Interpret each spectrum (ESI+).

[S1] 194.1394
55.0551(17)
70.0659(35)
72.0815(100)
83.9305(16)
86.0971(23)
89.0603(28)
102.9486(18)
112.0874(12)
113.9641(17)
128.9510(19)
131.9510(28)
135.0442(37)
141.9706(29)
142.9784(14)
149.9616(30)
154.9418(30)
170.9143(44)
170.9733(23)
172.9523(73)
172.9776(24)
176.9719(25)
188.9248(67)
Low-mass fragments fit 112.0874 C5H10N3+, 89.0603 C4H9O2+, 86.0971 C5H12N+. Possible markers: 89.0603 (polyethylene glycol unit), 86.0971 (leucine or isoleucine immonium). Eluted at 90 s.

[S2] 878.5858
60.9575(4)
67.0549(5) = C5H7+
69.0705(10) = C5H9+
81.0705(8) = C6H9+
83.1102(6)
86.0970(56) = C5H12N+
91.8867(15)
94.9820(6)
95.0860(8) = C7H11+
109.1013(6) = C8H13+
128.0890(6)
146.9818(100) = C2H5NaO4P+
153.9163(6)
161.0259(5)
168.8357(5)
184.0733(18)
235.1839(6)
484.3867(8)
591.4164(7) = C33H61NaO5P+
593.5231(6)
643.8806(6)
697.5203(6)
Best ion formula, uncertain: C47H86NNaO10P+. Another ion of the same compound would help confirm this. Eluted at 497 s.

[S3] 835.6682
67.0550(7) = C5H7+
71.0862(6) = C5H11+
79.0549(9) = C6H7+
81.0706(11) = C6H9+
86.0970(32) = C5H12N+
91.0548(9) = C7H7+
93.0704(9) = C7H9+
95.0860(10) = C7H11+
97.1016(6) = C7H13+
105.0706(6) = C8H9+
113.9315(6)
124.9375(6)
125.0002(6)
131.0860(6) = C10H11+
146.9819(15) = C2H5NaO4P+
181.0220(5)
184.0734(100)
193.8739(5)
243.0894(6)
431.9143(5)
468.5739(5)
519.0943(5)
Best ion formula, uncertain: C47H93N2NaO6P+. Another ion of the same compound would help confirm this. Eluted at 397 s.

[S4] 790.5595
55.0551(3)
57.0707(9) = C4H9+
67.0550(5) = C5H7+
69.0706(6) = C5H9+
71.0862(6) = C5H11+
79.0548(3)
81.0705(12) = C6H9+
83.0861(8) = C6H11+
85.1018(5) = C6H13+
86.0970(10) = C5H12N+
93.0704(5) = C7H9+
95.0861(13) = C7H11+
97.1017(6) = C7H13+
109.1015(6) = C8H13+
121.1014(3)
123.1171(3)
125.0000(4) = C2H6O4P+
135.1170(3)
184.0734(100) = C5H15NO4P+
185.0768(15)
186.0777(4)
605.5493(4)
C42H81NO10P+; most likely C42H80NO10P as [M+H]+. No structure assigned. Likely class: Glycerophospholipids. Eluted at 499 s.

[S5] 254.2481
55.0551(17) = C4H7+
57.0707(10) = C4H9+
60.0452(19) = C2H6NO+
67.0550(10) = C5H7+
69.0707(35) = C5H9+
71.0863(19) = C5H11+
81.0706(17) = C6H9+
83.0862(32) = C6H11+
85.0655(9) = C5H9O+
93.0705(13) = C7H9+
95.0861(26) = C7H11+
97.1017(22) = C7H13+
107.0859(13) = C8H11+
109.1017(25) = C8H13+
111.1172(15) = C8H15+
121.1013(13) = C9H13+
123.1173(10) = C9H15+
135.1170(20) = C10H15+
137.0962(14) = C9H13O+
201.1639(9)
212.2373(28) = C14H30N+ loss of C2H2O
254.2479(100) = C16H32NO+ precursor
C16H32NO+; most likely C16H31NO as [M+H]+. No structure assigned. Eluted at 270 s.
Structure candidates for C16H31NO [M+H]+, most likely first: N-[(E)-tetradec-2-enyl]acetamide, CCCCCCCCCCCC=CCNC(C)=O: 0.10; other: 0.90

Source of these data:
Organism or sample type: Homo sapiens
Acquired on: Q Exactive
Study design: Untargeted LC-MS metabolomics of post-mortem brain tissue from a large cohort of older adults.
Sample metadata: material: brain tissue
Project: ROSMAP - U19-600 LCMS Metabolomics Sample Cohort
Keywords: brain
